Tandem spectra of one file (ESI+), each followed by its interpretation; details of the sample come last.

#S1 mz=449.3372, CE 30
59.060 = 100 C2H7N2+;
88.112 = 24 C5H14N+;
294.767 = 14;
257.301 = 14;
246.012 = 14;
51.069 = 12
Call: Tentative composition C26H45N2O4+. A better scan would help confirm this. Confidence 0.86. The spectrum may be mixed. Retention time: 332 s.

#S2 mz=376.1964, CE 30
88.112 = 100;
99.044 = 62 C5H7O2+;
123.080 = 50 C8H11O+;
97.065 = 40 C6H9O+;
59.060 = 39;
172.219 = 38;
233.911 = 36
Call: Tentative composition C17H30NO8+. The call may need more than this one scan. Confidence 0.55. The spectrum may be mixed. Retention time: 334 s.

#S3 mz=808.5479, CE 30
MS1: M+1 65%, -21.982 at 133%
184.073 = 100 C5H15NO4P+;
86.096 = 7 C5H12N+;
625.476 = 5;
749.467 = 4;
146.982 = 3;
386.267 = 3;
463.099 = 2;
193.178 = 2;
419.980 = 2;
383.354 = 2
Call: Tentative composition C45H79NO9P+. Retention time: 333 s.

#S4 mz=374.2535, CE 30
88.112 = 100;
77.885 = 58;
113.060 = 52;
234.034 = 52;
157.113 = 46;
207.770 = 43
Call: Tentative composition C19H36NO6+. A better scan would help confirm this. Some main peaks are unassigned, so the spectrum may be mixed. The spectrum may be mixed. Retention time: 333 s.

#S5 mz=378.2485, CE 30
74.096 = 100;
57.033 = 82 C3H5O+;
97.065 = 76 C6H9O+;
99.044 = 63 C5H7O2+;
71.049 = 63 C4H7O+;
55.054 = 57 C4H7+;
95.086 = 53 C7H11+;
131.947 = 49;
93.069 = 46 C7H9+
Call: Tentative composition C18H36NO7+. Confidence 0.81. The spectrum may be mixed. Retention time: 334 s.

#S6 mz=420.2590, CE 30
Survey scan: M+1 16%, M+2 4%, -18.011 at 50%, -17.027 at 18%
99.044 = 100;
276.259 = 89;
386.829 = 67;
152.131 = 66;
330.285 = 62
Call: Ion formula C20H38NO8+; adduct and structure open. A better scan would help confirm this. Some main peaks are unassigned, so the spectrum may be mixed. Retention time: 333 s.

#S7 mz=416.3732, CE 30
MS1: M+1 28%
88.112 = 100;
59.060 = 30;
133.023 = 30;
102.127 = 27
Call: Tentative composition C24H50NO4+. Confidence 0.89. Retention time: 333 s.

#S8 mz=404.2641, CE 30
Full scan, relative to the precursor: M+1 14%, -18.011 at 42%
88.112 = 100 C5H14N+;
123.080 = 42 C8H11O+;
102.127 = 37 C6H16N+;
168.057 = 36 C12H8O+•;
113.060 = 35 C6H9O2+;
255.945 = 33;
155.880 = 33
Call: Tentative composition C20H38NO7+. A better scan would help confirm this. Confidence 0.89. Retention time: 333 s.

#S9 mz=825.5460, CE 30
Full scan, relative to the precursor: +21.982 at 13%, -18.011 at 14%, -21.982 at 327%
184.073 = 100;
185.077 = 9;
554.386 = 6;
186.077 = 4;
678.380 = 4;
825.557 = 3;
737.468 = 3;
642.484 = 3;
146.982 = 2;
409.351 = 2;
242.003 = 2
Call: Ion formula C45H79NO10P+; adduct and structure open. What was isolated is the M+1 isotope of that ion. Confidence 0.98. Retention time: 332 s.

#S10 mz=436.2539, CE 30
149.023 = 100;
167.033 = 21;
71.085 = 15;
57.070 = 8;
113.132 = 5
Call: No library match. No confident formula. Low-mass fragments fit 71.085 C5H11+, 57.070 C4H9+. The spectrum may be mixed. Retention time: 333 s.

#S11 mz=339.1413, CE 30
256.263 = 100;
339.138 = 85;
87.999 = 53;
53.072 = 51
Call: Ion formula C15H24NaO7+; adduct and structure open. This ion alone may not settle the call. The spectrum may be mixed. Retention time: 332 s.

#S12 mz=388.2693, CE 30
129.054 = 100 C6H9O3+;
88.112 = 83;
147.066 = 44 C6H11O4+;
111.044 = 31 C6H7O2+;
101.060 = 24 C5H9O2+;
57.070 = 16 C4H9+;
180.143 = 14;
68.931 = 14;
111.851 = 13;
180.164 = 12
Call: Tentative composition C20H38NO6+. Confidence 0.82. The spectrum may be mixed. Retention time: 333 s.

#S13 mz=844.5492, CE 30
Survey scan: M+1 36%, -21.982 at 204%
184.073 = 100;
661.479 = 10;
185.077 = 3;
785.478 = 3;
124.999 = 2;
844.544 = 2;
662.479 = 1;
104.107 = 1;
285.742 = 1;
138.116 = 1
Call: Tentative composition C46H80NNaO9P+. This ion alone may not settle the call. Confidence 0.52. Retention time: 333 s.

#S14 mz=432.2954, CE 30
88.112 = 100 C5H14N+;
159.066 = 48 C7H11O4+;
355.282 = 32;
59.060 = 24;
119.086 = 23 C9H11+;
209.769 = 20;
355.775 = 20
Call: Tentative composition C22H42NO7+. A better scan would help confirm this. Confidence 0.72. The spectrum may be mixed. Retention time: 332 s.

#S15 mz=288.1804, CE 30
106.086 = 100 C4H12NO2+;
88.076 = 71 C4H10NO+;
227.201 = 27;
97.065 = 20 C6H9O+;
85.943 = 19
Call: Ion formula C14H26NO5+; adduct and structure open. A better scan would help confirm this. Confidence 0.95. The spectrum may be mixed. Retention time: 333 s.

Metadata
MS platform: Thermo Orbitrap ID-X Tribrid
This injection: method: positive mode lipidomics, C18; run type: pooled QC; material: Worms; chromatography: Reversed phase; Thermo Accucore Vanquish C18+ UHPLC (100 x 2.1mm, 1.5um)
Title: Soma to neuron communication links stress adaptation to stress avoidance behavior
